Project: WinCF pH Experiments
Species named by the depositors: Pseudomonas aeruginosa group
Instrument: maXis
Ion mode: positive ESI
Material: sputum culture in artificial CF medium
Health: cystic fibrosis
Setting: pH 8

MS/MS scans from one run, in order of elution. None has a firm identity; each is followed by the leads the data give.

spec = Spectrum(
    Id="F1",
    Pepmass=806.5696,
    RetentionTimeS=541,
    peakList=[(184.074, 1000), (806.570, 129, "C46H81NO8P+ (precursor)"), (283.999, 121), (266.999, 57), (285.004, 53), (185.075, 51), (520.507, 51, "C34H66NO2+"), (186.079, 51), (661.610, 46, "C43H81O4+"), (265.982, 43), (502.497, 38), (109.104, 33), (114.140, 32), (94.976, 32), (175.151, 31), (750.539, 31), (767.465, 31), (504.355, 30)]
)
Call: C46H81NO8P+; most likely C46H80NO8P as [M+H]+. No structure assigned. Likely class: Glycerophospholipids. Confidence 0.89.

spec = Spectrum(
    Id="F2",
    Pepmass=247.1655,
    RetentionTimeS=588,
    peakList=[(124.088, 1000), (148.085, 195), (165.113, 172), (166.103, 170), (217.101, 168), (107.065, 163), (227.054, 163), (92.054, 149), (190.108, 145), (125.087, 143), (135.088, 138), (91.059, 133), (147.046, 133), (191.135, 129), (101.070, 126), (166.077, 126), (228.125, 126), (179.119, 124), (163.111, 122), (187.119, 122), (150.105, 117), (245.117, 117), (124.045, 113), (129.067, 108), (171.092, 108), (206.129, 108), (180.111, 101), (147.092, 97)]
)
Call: Best ion formula, uncertain: C12H19N6+. The call may need more than this one scan. Some main peaks are unassigned, so the spectrum may be mixed.

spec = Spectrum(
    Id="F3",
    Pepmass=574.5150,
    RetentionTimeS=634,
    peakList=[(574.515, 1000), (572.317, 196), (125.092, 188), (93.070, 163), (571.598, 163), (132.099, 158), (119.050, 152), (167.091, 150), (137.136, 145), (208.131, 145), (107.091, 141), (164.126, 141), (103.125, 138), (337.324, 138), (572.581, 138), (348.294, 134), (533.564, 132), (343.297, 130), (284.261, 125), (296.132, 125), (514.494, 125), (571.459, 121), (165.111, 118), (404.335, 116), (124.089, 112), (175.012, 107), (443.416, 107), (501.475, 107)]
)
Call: Composition C35H69NNaO3+; not identified further. This ion alone may not settle the call. Some main peaks are unassigned, so the spectrum may be mixed.

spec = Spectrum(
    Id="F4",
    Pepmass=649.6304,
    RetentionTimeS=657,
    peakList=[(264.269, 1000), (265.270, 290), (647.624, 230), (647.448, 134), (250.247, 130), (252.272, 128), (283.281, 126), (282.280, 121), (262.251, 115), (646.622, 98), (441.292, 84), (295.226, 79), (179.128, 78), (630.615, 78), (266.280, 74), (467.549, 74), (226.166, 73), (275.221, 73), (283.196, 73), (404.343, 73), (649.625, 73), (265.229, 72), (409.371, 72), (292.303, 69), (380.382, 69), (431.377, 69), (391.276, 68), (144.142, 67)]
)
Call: A weak lead: Cer 42:2;O2, C42H81NO3, [M+H]+. The selected precursor is its M+1 isotope peak. Confidence 0.53.
